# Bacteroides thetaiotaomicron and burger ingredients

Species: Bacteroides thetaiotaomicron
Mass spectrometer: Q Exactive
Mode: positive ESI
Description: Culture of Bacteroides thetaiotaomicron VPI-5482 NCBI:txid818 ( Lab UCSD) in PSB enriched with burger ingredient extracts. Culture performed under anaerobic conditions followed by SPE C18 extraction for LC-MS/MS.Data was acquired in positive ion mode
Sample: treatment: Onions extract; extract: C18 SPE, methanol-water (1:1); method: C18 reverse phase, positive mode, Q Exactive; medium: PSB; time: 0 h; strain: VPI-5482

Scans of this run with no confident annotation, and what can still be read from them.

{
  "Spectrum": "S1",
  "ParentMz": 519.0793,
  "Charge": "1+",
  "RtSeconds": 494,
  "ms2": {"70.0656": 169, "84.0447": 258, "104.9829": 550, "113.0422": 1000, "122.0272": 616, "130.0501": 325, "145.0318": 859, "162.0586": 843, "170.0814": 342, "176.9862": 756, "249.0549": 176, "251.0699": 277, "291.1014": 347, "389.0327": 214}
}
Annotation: By mass alone: 170.0814 C8H12NO3+, 130.0501 C5H8NO3+, 84.0447 C4H6NO+, 70.0656 C4H8N+. Possible markers: 84.0447 (glutamate or glutamine fragment), 70.0656 (proline immonium).

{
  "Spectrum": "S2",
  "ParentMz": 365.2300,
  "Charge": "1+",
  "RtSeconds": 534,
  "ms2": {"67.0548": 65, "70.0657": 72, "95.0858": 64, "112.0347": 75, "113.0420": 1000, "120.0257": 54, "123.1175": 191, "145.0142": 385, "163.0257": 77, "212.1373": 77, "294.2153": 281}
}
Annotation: Ion formula probably C19H34NaO5+. Another ion of the same compound would help confirm this. Some main peaks are unassigned, so the spectrum may be mixed.

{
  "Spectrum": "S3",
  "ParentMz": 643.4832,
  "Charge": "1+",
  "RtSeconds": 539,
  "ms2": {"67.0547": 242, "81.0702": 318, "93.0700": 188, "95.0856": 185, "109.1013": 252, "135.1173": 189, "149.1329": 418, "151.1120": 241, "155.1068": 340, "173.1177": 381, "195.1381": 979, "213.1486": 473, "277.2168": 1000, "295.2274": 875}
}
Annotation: Formula candidates: C42H63N2O3+ (score 0.10, explains 100%). By mass alone: 173.1177 C9H17O3+, 155.1068 C9H15O2+, 151.1120 C10H15O+, 149.1329 C11H17+, 135.1173 C10H15+, 109.1013 C8H13+, 95.0856 C7H11+, 93.0700 C7H9+, 81.0702 C6H9+, 67.0547 C5H7+.

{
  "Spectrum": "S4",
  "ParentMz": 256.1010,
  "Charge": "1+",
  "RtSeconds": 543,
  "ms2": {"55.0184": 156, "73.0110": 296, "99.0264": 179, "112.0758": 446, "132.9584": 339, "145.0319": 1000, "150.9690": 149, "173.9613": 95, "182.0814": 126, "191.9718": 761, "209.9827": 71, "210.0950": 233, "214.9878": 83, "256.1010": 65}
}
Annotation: Neutral losses: CH2O2 to 210.0950. By mass alone: 112.0758 C6H10NO+, 55.0184 C3H3O+.

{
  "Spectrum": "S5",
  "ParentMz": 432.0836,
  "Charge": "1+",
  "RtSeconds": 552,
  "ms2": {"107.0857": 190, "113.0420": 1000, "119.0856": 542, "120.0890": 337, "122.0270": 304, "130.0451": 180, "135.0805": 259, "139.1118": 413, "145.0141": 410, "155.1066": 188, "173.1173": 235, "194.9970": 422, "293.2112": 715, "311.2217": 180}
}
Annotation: By mass alone: 173.1173 C9H17O3+, 155.1066 C9H15O2+, 139.1118 C9H15O+, 135.0805 C9H11O+, 119.0856 C9H11+, 107.0857 C8H11+.

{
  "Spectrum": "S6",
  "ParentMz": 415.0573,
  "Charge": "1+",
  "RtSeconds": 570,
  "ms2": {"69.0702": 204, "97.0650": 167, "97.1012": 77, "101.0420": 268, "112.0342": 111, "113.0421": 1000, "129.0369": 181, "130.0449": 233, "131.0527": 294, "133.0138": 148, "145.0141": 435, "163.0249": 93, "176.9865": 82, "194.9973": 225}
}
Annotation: By mass alone: 97.1012 C7H13+, 97.0650 C6H9O+, 69.0702 C5H9+.

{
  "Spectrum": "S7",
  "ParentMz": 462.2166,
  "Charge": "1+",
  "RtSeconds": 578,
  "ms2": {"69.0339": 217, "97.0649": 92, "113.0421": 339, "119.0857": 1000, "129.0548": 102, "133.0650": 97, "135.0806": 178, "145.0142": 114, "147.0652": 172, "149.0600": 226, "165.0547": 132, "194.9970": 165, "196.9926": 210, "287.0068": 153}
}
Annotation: By mass alone: 147.0652 C6H11O4+, 135.0806 C9H11O+, 129.0548 C6H9O3+, 119.0857 C9H11+, 97.0649 C6H9O+, 69.0339 C4H5O+.

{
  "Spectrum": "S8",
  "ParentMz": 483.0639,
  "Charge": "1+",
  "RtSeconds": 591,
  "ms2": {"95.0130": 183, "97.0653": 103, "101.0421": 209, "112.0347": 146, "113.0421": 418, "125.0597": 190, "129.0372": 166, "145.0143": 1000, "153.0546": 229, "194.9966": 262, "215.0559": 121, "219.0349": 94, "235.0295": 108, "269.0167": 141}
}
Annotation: By mass alone: 153.0546 C8H9O3+, 125.0597 C7H9O2+, 97.0653 C6H9O+, 95.0130 C5H3O2+.

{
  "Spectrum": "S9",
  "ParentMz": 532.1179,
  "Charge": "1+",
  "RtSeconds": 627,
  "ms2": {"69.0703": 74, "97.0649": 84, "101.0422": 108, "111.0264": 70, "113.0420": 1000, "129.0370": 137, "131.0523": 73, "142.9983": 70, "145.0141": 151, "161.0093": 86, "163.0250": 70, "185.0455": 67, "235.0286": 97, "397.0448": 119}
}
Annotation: By mass alone: 97.0649 C6H9O+, 69.0703 C5H9+.

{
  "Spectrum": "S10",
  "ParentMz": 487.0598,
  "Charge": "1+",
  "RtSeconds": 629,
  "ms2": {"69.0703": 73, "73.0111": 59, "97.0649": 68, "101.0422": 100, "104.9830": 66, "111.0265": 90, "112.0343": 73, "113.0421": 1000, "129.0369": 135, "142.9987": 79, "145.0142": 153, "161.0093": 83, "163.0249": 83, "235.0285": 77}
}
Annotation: By mass alone: 97.0649 C6H9O+, 69.0703 C5H9+.

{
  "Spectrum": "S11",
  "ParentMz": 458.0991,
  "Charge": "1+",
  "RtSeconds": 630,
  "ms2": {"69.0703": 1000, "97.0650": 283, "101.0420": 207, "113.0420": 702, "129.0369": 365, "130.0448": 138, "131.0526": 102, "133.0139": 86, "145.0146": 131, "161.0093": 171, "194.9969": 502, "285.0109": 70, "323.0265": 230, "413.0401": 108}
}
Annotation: Neutral losses: C2H7N to 413.0401. By mass alone: 97.0650 C6H9O+, 69.0703 C5H9+.

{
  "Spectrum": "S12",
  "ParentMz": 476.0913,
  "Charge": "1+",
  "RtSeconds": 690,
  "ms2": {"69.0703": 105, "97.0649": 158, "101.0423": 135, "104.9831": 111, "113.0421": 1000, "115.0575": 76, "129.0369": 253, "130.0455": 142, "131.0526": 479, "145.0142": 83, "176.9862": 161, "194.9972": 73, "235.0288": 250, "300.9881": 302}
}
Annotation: By mass alone: 97.0649 C6H9O+, 69.0703 C5H9+.

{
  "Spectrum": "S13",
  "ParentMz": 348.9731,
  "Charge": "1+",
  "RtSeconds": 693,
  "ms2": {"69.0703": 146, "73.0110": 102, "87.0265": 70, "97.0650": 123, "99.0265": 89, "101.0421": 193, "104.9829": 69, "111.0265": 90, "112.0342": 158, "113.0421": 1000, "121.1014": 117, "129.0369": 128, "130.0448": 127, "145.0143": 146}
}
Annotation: By mass alone: 121.1014 C9H13+, 97.0650 C6H9O+, 69.0703 C5H9+.

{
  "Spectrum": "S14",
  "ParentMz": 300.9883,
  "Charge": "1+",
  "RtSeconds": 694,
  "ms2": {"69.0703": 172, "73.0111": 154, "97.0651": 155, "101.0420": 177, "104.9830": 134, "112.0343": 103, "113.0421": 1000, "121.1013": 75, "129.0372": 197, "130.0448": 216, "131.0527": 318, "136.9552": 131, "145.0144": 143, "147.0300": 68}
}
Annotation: By mass alone: 97.0651 C6H9O+, 69.0703 C5H9+.

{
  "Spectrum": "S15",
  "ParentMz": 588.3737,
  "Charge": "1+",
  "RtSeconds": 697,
  "ms2": {"67.0548": [427, "C5H7+"], "83.0859": [119, "C6H11+"], "97.1012": [287, "C7H13+"], "105.0700": [142, "C8H9+"], "109.1014": [902, "C8H13+"], "125.0961": [427, "C8H13O+"], "155.1073": [120, "C9H15O2+"], "171.1019": [167, "C9H15O3+"], "173.1176": [196, "C9H17O3+"], "189.1120": [326, "C9H17O4+"], "227.1281": [1000, "C12H19O4+"], "381.2269": [224, "C21H33O6+"], "383.2444": [374, "C21H35O6+"], "399.2381": [846, "C21H35O7+"]}
}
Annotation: Ion formula probably C30H54NO10+.

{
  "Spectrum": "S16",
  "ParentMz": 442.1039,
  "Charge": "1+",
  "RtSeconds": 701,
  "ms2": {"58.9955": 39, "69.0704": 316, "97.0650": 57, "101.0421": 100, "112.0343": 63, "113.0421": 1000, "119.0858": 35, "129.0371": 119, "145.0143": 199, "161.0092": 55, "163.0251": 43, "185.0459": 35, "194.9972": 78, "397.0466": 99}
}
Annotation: By mass alone: 97.0650 C6H9O+, 69.0704 C5H9+.

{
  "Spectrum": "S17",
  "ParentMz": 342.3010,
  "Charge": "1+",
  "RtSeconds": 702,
  "ms2": {"62.0606": [1000, "C2H8NO+"], "69.0704": [57, "C5H9+"], "81.0700": [96, "C6H9+"], "83.0862": [50, "C6H11+"], "95.0857": [109, "C7H11+"], "109.1018": [68, "C8H13+"], "161.1327": [52, "C12H17+"], "163.1501": 62, "260.9244": 48, "274.1505": 57, "324.2901": [409, "C20H38NO2+ (loss of H2O)"], "325.1208": 65, "325.2748": [87, "C20H37O3+ (loss of NH3)"], "342.3008": [196, "C20H40NO3+ precursor"]}
}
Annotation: C20H40NO3+; most likely C20H39NO3 as [M+H]+. No structure assigned. Likely class: Organonitrogen compounds. Estimated probability 0.94.

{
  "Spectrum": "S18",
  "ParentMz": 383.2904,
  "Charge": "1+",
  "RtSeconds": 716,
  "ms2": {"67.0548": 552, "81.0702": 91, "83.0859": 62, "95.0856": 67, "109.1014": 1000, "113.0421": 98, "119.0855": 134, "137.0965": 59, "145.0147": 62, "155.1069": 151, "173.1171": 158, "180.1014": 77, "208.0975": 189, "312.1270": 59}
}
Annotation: Formula candidates: C21H39N2O4+ (score 0.86, explains 78%). The first would be C21H38N2O4 as [M+H]+. If C21H39N2O4+: fragment formulas: 208.0975 C11H14NO3+, 180.1014 C10H14NO2+, 173.1171 C9H17O3+, 155.1069 C9H15O2+, 137.0965 C9H13O+, 119.0855 C9H11+, 109.1014 C8H13+, 95.0856 C7H11+, 83.0859 C6H11+, 81.0702 C6H9+, 67.0548 C5H7+.

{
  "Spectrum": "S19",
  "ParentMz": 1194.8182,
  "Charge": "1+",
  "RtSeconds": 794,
  "ms2": {"60.0185": 48, "83.0497": [95, "C5H7O+"], "107.0497": [100, "C7H7O+"], "149.0603": [115, "C9H9O2+"], "163.1120": [338, "C11H15O+"], "175.9269": 58, "219.1744": [1000, "C15H23O+"], "226.7365": 63, "421.1739": 66, "582.6212": 72, "927.6875": [71, "C63H91O5+"], "1114.5820": 72}
}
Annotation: [M+NH4]+ of C73H108O12; best candidate, uncertain: Antioxidant 1010, CC(C)(C)c1cc(CCC(=O)OCC(COC(=O)CCc2cc(C(C)(C)C)c(O)c(C(C)(C)C)c2)(COC(=O)CCc2cc(C(C)(C)C)c(O)c(C(C)(C)C)c2)COC(=O)CCc2cc(C(C)(C)C)c(O)c(C(C)(C)C)c2)cc(C(C)(C)C)c1O. Likely class: Carboxylic acids and derivatives. Estimated probability 0.66.
Candidates for C73H108O12 [M+NH4]+, with the chance of each: 66% Antioxidant 1010, CC(C)(C)c1cc(CCC(=O)OCC(COC(=O)CCc2cc(C(C)(C)C)c(O)c(C(C)(C)C)c2)(COC(=O)CCc2cc(C(C)(C)C)c(O)c(C(C)(C)C)c2)COC(=O)CCc2cc(C(C)(C)C)c(O)c(C(C)(C)C)c2)cc(C(C)(C)C)c1O; 34% something else

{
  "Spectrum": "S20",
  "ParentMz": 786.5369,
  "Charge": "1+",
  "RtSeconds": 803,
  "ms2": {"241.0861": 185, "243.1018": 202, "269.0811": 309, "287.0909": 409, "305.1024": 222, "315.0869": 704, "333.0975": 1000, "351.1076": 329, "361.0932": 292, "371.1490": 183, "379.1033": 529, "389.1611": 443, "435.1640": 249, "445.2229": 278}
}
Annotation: No confident match or formula.
